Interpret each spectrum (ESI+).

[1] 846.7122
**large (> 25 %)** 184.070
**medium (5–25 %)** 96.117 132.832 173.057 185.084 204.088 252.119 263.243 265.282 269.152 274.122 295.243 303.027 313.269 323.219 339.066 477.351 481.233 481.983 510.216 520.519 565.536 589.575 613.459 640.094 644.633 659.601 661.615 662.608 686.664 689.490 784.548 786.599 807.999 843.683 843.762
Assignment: Best ion formula, uncertain: C48H98N2O7P+. The selected precursor is its M+1 isotope peak. Retention time: 484 s.

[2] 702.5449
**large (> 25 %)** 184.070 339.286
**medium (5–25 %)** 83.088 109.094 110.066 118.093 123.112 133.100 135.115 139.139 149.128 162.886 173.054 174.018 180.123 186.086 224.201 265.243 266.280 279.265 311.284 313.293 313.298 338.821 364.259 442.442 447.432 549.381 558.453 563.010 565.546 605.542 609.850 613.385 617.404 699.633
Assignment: Best ion formula, uncertain: C39H77NO7P+. Retention time: 554 s.

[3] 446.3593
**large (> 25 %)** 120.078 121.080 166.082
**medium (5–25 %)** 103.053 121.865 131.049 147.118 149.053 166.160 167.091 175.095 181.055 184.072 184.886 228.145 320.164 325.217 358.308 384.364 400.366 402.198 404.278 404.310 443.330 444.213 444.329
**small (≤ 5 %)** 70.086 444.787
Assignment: Best ion formula, uncertain: C28H48NO3+. Retention time: 589 s.

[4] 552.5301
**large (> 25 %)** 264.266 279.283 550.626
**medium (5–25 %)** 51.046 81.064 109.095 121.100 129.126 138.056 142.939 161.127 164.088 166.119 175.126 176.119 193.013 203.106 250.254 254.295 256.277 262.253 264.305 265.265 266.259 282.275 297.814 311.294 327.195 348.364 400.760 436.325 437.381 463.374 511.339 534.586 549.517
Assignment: The ion is C35H70NO3+. A better scan would help confirm this. Retention time: 598 s.

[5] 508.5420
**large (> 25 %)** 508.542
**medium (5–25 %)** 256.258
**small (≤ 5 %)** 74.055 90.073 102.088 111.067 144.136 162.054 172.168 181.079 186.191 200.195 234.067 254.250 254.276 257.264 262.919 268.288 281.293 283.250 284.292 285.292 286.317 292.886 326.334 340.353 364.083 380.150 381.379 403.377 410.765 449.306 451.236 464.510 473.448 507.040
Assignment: Best ion formula, uncertain: C34H70NO+. A better scan would help confirm this. Retention time: 639 s.

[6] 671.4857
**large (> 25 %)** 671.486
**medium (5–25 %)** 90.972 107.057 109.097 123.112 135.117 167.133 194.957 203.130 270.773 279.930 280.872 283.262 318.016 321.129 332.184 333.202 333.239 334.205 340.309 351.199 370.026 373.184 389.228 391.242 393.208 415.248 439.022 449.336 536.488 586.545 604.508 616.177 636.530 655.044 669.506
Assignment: Best ion formula, uncertain: C39H68NaO7+. Retention time: 644 s.

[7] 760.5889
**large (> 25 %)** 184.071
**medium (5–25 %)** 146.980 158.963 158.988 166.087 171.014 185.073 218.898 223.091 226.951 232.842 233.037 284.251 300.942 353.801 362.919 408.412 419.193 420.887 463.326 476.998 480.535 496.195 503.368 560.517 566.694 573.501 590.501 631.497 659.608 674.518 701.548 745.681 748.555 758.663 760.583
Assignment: Likely formula C42H82NO8P ([M+H]+, ion C42H83NO8P+). Class: Glycerophospholipids. Estimated probability 0.75. Retention time: 770 s.
Peak assignments: 760.583 C42H83NO8P+ precursor; 701.548 C40H78O7P+; 573.501 C34H70O4P+; 166.087 C9H12NO2+

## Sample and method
Organism listed for the study: Homo sapiens
Acquired on: maXis
Study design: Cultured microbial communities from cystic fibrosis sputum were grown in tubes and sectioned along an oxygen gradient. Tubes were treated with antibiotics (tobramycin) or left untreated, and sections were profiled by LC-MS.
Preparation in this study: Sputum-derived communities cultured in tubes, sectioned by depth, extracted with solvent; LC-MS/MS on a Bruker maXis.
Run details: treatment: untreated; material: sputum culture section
Project: 3D WinCF Tubes
